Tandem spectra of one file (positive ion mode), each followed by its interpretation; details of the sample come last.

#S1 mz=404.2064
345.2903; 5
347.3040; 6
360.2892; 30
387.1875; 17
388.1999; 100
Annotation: Ion formula probably C22H31ClN3O2+. This scan alone may not settle the call. Much of the strong signal is not assigned to this ion. Retention time: 7.1 min.

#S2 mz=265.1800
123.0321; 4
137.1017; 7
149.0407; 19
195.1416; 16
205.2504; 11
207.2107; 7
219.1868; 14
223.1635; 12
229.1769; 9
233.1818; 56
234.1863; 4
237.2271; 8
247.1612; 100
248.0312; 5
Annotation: Ion formula probably C16H25O3+. This scan alone may not settle the call. Much of the strong signal is not assigned to this ion. Retention time: 5.8 min.

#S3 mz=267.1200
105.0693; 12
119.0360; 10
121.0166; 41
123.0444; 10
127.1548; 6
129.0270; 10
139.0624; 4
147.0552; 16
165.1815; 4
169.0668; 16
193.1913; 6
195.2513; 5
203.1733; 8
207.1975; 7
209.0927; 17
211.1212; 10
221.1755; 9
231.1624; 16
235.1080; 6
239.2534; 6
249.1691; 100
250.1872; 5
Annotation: Ion formula probably C14H19O5+. This scan alone may not settle the call. Much of the strong signal is not assigned to this ion. Retention time: 7.1 min.

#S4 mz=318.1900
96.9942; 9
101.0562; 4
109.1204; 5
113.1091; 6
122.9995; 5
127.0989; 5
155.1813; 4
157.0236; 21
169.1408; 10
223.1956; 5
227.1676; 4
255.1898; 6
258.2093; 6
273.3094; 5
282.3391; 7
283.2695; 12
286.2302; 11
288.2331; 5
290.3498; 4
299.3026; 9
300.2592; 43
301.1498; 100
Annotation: The ion is C15H28NO6+. This scan alone may not settle the call. Retention time: 5.7 min.

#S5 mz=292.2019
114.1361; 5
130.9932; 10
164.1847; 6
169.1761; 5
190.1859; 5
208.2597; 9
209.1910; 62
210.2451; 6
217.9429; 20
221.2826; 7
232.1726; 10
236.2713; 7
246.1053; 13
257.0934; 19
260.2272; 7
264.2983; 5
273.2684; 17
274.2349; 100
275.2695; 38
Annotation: Ion formula probably C16H26N3O2+. This scan alone may not settle the call. Retention time: 7.4 min.

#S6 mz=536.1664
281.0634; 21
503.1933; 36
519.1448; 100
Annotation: Likely siloxane background ion. This scan alone may not settle the call. Retention time: 5.7 min.

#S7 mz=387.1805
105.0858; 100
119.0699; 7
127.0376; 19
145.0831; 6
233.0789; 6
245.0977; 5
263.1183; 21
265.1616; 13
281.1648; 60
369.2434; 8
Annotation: Ion formula probably C22H27O6+. This scan alone may not settle the call. Much of the strong signal is not assigned to this ion. Retention time: 6.5 min.

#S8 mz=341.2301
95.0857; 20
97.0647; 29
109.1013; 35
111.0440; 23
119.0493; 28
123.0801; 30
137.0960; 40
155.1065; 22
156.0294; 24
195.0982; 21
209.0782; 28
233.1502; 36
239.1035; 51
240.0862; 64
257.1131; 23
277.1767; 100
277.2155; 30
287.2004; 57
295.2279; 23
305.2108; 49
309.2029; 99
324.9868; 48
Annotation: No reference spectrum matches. No confident formula. Neutral losses: CH4O to 309.2029, 2 H2O to 305.2108, 3 H2O to 287.2004, CH2O2 + H2O to 277.2155. Small ions: 109.1013 C8H13+, 95.0857 C7H11+. Retention time: 7.2 min.

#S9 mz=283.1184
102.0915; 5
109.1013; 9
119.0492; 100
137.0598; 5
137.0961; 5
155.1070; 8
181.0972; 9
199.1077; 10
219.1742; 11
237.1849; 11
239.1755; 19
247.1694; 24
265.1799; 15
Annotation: Ion C14H19O6+, likely [M+H]+ of C14H18O6; structure open. Retention time: 6.3 min.

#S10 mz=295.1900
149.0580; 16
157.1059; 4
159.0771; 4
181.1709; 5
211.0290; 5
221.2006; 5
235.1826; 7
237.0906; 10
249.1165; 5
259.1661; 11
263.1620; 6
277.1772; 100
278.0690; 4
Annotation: The ion is C17H27O4+. This scan alone may not settle the call. Retention time: 6.8 min.

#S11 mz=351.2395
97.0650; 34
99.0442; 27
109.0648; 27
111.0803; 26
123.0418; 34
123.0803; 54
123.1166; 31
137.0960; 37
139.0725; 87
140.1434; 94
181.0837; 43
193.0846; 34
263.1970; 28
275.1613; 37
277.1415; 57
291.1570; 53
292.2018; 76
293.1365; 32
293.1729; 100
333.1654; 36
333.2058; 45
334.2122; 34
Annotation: Ion formula probably C17H35O7+. This spectrum alone may not be enough to confirm it. Retention time: 5.7 min.

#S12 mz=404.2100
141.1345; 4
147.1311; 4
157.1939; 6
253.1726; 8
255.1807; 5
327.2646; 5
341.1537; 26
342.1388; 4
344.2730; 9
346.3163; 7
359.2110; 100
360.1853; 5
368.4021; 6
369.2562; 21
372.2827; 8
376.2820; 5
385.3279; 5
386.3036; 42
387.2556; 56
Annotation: Ion formula probably C22H30NO6+. This scan alone may not settle the call. Retention time: 6.2 min.

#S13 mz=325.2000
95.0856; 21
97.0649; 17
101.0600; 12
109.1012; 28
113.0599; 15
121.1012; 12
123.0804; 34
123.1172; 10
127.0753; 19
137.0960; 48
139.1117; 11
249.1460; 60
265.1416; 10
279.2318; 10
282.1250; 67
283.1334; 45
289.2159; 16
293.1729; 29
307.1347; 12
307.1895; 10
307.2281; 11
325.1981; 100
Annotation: Ion formula probably C18H29O5+. This scan alone may not settle the call. Retention time: 7.2 min.

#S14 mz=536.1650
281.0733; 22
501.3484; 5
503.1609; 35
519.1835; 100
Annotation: Likely siloxane background ion. This scan alone may not settle the call. Retention time: 6.7 min.

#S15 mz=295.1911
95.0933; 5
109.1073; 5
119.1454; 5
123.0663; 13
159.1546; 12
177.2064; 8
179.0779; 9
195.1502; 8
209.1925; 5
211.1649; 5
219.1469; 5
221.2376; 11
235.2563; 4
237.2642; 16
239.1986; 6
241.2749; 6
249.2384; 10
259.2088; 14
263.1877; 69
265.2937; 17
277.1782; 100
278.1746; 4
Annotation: Ion formula probably C17H27O4+. Much of the strong signal is not assigned to this ion. Retention time: 5.9 min.

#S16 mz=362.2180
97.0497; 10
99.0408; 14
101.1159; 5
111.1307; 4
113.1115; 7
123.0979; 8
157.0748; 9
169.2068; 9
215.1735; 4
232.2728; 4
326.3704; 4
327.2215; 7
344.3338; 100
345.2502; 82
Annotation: Ion formula probably C17H32NO7+. This scan alone may not settle the call. Much of the strong signal is not assigned to this ion. Retention time: 6.6 min.

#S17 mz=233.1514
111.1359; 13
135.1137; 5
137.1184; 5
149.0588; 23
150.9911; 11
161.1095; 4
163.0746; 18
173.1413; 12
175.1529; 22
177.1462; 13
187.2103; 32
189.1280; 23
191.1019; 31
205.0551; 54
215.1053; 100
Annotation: Ion formula probably C13H22NaO2+. This ion alone may not settle the call. Much of the strong signal is not assigned to this ion. Retention time: 6.1 min.

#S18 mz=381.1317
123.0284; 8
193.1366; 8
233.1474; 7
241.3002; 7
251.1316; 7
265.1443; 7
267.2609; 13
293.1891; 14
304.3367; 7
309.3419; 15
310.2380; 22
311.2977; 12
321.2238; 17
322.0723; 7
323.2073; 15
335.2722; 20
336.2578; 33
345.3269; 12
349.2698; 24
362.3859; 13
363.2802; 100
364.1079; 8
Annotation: Ion formula probably C20H22NaO6+. This scan alone may not settle the call. Much of the strong signal is not assigned to this ion. Retention time: 6.1 min.

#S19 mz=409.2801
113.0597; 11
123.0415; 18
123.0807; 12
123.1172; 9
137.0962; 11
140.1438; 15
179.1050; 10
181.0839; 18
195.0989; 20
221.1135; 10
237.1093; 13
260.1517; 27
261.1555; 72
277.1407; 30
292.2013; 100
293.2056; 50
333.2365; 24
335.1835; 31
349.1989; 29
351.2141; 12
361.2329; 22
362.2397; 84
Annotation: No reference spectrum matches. No confident formula. Small ions: 140.1438 C9H18N+, 123.1172 C9H15+. Retention time: 6.1 min.

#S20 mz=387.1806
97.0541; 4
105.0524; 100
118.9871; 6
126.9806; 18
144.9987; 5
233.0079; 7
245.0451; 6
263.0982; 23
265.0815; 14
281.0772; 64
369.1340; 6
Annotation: Ion formula probably C22H27O6+. This ion alone may not settle the call. Much of the strong signal is not assigned to this ion. Retention time: 7.5 min.

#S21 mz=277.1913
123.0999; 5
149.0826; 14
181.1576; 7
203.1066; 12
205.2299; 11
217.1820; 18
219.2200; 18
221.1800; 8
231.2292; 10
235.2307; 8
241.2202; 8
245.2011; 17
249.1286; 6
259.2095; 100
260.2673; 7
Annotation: The ion is C16H25N2O2+. This scan alone may not settle the call. Much of the strong signal is not assigned to this ion. Retention time: 6.2 min.

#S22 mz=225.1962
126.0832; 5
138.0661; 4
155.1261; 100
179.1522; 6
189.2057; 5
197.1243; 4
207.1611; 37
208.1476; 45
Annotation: The ion is C13H25N2O+. This scan alone may not settle the call. Much of the strong signal is not assigned to this ion. Retention time: 6.5 min.

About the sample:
Organism: Homo sapiens
Acquired on: LTQ Orbitrap Velos
Treatment: icMERS-CoV infection
Time: 12 h
Material: primary lung fibroblasts
Method: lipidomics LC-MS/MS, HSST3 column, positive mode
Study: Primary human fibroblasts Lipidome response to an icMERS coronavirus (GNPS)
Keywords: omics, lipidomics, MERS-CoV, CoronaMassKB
